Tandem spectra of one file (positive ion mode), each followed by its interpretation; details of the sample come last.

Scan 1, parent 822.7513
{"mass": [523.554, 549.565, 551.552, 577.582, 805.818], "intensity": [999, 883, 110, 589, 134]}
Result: Ion formula probably C51H100NO6+. A better scan would help confirm this. Observed at 27.7 min.

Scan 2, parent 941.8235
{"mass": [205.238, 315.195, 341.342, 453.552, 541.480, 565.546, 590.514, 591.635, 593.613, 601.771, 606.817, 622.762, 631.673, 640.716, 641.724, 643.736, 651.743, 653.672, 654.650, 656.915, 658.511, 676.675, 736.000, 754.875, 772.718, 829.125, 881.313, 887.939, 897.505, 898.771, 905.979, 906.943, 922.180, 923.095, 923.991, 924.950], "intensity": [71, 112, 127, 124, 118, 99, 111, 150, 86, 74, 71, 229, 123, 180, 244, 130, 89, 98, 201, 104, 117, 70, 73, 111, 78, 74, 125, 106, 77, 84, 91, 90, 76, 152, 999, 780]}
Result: Ion formula probably C59H109N2O6+. This ion alone may not settle the call. Observed at 27.8 min.

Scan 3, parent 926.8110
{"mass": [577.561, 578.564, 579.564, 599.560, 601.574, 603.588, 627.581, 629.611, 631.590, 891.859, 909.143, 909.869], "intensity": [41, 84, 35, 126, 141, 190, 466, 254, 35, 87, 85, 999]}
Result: The ion is C59H108NO6+. A better scan would help confirm this. Observed at 27.9 min.

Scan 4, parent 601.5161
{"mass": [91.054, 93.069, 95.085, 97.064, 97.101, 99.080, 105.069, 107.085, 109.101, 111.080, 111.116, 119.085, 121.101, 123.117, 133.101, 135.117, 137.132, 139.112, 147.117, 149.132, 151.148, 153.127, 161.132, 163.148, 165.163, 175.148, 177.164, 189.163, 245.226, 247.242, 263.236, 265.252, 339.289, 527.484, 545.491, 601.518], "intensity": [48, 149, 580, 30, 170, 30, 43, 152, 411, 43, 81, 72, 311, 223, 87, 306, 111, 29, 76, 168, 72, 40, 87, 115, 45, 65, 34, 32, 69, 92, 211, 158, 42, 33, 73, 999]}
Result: Ion C39H69O4+, likely [M+H-H2O]+ of C39H70O5; structure open. Observed at 27.9 min.
Peaks:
- 601.518: C39H69O4+ (precursor)
- 545.491: C36H65O3+ (loss of C3H4O)
- 339.289: C21H39O3+
- 265.252: C18H33O+
- 263.236: C18H31O+
- 247.242: C18H31+
- 245.226: C18H29+
- 189.163: C14H21+
- 177.164: C13H21+
- 175.148: C13H19+
- 165.163: C12H21+
- 163.148: C12H19+
- 161.132: C12H17+
- 153.127: C10H17O+
- 151.148: C11H19+
- 149.132: C11H17+
- 147.117: C11H15+
- 139.112: C9H15O+
- 137.132: C10H17+
- 135.117: C10H15+
- 133.101: C10H13+
- 123.117: C9H15+
- 121.101: C9H13+
- 119.085: C9H11+
- 111.116: C8H15+
- 111.080: C7H11O+
- 109.101: C8H13+
- 107.085: C8H11+
- 105.069: C8H9+
- 99.080: C6H11O+
- 97.101: C7H13+
- 97.064: C6H9O+
- 95.085: C7H11+
- 93.069: C7H9+
- 91.054: C7H7+

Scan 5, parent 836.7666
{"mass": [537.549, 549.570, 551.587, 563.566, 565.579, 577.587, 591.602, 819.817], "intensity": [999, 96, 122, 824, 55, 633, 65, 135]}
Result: Ion formula probably C52H102NO6+. A better scan would help confirm this. Observed at 28.0 min.

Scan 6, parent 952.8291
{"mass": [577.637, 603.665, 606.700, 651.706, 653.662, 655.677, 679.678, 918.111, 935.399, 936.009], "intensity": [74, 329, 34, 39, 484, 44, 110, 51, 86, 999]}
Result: Ion formula probably C61H110NO6+. Much of the strong signal is not assigned to this ion. Observed at 28.0 min.

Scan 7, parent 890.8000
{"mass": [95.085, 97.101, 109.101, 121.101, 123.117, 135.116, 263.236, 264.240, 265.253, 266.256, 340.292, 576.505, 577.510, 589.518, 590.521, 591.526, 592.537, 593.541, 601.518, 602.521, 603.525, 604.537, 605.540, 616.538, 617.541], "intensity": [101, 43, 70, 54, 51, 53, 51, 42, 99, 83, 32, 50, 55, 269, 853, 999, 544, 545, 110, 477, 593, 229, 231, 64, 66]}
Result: Small ions: 135.116 C10H15+, 123.117 C9H15+, 121.101 C9H13+, 109.101 C8H13+, 95.085 C7H11+. No confident formula. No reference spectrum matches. Observed at 28.0 min.

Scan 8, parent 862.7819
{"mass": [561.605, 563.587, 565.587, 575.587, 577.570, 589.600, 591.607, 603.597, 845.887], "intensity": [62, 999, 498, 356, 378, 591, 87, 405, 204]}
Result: Ion formula probably C54H104NO6+. A better scan would help confirm this. Observed at 28.1 min.

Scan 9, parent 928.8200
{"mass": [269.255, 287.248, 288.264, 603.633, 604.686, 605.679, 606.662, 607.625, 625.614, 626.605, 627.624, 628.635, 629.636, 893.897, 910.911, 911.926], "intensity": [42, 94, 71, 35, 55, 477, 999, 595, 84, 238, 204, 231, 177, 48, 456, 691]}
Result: Ion formula probably C59H108NO6+. The selected precursor is its M+2 isotope peak. Observed at 28.2 min.

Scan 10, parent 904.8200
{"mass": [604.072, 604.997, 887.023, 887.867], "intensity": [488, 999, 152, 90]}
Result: Ion formula probably C57H108NO6+. The selected precursor is its M+2 isotope peak. Observed at 28.2 min.

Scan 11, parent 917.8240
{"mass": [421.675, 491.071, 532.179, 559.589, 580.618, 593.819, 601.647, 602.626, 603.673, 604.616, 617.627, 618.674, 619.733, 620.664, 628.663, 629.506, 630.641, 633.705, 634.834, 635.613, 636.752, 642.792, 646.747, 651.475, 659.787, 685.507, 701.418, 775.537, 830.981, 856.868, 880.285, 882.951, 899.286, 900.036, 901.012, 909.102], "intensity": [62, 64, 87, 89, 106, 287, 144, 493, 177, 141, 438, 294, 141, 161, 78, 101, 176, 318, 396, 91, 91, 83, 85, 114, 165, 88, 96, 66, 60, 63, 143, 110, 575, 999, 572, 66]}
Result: Ion formula probably C57H109N2O6+. This ion alone may not settle the call. Observed at 28.2 min.

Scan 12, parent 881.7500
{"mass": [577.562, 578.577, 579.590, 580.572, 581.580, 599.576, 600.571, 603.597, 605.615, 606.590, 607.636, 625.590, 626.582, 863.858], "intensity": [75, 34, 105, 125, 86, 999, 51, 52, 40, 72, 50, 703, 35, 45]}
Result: Ion C55H102NaO6+, likely [M+Na]+ of C55H102O6; structure open. A better scan would help confirm this. Observed at 28.3 min.
Peaks:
- 625.590: C43H77O2+
- 607.636: C41H83O2+
- 599.576: C41H75O2+

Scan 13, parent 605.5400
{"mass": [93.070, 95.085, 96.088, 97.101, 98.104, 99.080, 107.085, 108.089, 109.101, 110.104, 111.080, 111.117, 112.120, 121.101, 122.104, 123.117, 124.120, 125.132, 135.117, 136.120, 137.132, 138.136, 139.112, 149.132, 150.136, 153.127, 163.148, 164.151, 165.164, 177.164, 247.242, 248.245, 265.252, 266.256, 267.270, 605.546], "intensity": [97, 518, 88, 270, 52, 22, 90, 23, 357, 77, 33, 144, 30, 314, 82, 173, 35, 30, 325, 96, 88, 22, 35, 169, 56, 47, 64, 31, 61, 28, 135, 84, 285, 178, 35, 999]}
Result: Small ions: 165.164 C12H21+, 163.148 C12H19+, 153.127 C10H17O+, 149.132 C11H17+, 139.112 C9H15O+, 137.132 C10H17+, 135.117 C10H15+, 125.132 C9H17+, 123.117 C9H15+, 121.101 C9H13+, 111.117 C8H15+, 111.080 C7H11O+, 109.101 C8H13+, 107.085 C8H11+, 97.101 C7H13+, 95.085 C7H11+, 93.070 C7H9+. No confident formula. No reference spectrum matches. Observed at 28.3 min.

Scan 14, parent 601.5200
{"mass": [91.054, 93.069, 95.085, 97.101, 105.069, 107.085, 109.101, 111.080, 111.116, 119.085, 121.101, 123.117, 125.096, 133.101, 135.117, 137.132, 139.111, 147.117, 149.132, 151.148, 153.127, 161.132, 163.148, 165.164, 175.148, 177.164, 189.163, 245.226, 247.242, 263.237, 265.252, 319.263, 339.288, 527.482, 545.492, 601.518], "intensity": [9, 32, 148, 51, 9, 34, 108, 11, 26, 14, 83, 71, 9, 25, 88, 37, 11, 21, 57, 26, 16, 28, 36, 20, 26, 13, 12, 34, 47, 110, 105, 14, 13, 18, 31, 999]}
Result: Ion C39H69O4+, likely [M+H-H2O]+ of C39H70O5; structure open. Observed at 28.4 min.
Peaks:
- 601.518: C39H69O4+ (precursor)
- 545.492: C36H65O3+ (loss of C3H4O)
- 527.482: C36H63O2+ (loss of C3H6O2)
- 339.288: C21H39O3+
- 319.263: C21H35O2+
- 265.252: C18H33O+
- 263.237: C18H31O+
- 247.242: C18H31+
- 245.226: C18H29+
- 189.163: C14H21+
- 177.164: C13H21+
- 175.148: C13H19+
- 165.164: C12H21+
- 163.148: C12H19+
- 161.132: C12H17+
- 153.127: C10H17O+
- 151.148: C11H19+
- 149.132: C11H17+
- 147.117: C11H15+
- 139.111: C9H15O+
- 137.132: C10H17+
- 135.117: C10H15+
- 133.101: C10H13+
- 125.096: C8H13O+
- 123.117: C9H15+
- 121.101: C9H13+
- 119.085: C9H11+
- 111.116: C8H15+
- 111.080: C7H11O+
- 109.101: C8H13+
- 107.085: C8H11+
- 105.069: C8H9+
- 97.101: C7H13+
- 95.085: C7H11+
- 93.069: C7H9+
- 91.054: C7H7+

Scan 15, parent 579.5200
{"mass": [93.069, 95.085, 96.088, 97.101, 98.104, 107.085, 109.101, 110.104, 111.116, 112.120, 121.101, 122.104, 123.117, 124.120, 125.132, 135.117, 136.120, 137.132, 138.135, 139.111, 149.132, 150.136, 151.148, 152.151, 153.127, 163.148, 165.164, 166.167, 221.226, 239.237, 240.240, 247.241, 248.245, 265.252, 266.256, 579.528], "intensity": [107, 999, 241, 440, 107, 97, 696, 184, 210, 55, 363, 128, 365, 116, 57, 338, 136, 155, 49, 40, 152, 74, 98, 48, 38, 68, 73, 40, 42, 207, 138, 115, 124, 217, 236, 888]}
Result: Small ions: 165.164 C12H21+, 163.148 C12H19+, 151.148 C11H19+, 149.132 C11H17+, 137.132 C10H17+, 135.117 C10H15+, 125.132 C9H17+, 123.117 C9H15+, 121.101 C9H13+, 111.116 C8H15+, 109.101 C8H13+, 107.085 C8H11+, 97.101 C7H13+, 95.085 C7H11+, 93.069 C7H9+. No confident formula. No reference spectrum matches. Observed at 28.4 min.

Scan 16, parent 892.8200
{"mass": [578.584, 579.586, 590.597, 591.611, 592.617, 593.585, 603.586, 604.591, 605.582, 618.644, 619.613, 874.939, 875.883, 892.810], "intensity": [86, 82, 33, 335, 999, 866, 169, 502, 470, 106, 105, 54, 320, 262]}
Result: Ion formula probably C56H108NO6+. The selected precursor is its M+2 isotope peak. Observed at 28.5 min.

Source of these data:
Organism: Homo sapiens
Mass spectrometer: LTQ Velos ETD
Study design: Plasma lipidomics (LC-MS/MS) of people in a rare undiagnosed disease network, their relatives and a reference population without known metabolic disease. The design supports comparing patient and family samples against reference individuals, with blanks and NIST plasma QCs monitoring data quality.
Method: LC-MS/MS lipidomics positive mode
Material: blood plasma
Clinical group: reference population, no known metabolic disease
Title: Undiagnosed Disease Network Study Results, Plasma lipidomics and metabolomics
